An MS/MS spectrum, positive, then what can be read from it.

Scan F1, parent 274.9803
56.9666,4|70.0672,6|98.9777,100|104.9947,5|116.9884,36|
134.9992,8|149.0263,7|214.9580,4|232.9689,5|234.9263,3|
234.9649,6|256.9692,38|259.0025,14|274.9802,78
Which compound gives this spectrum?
Reads as inorganic or metal-containing ion. Retention 1232 s.

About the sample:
Mass spectrometer: Q Exactive
Preparation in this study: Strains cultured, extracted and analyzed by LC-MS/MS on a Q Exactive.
Run type: pooled QC
Project: Tiny Earth JGI strains Batch 1
MassIVE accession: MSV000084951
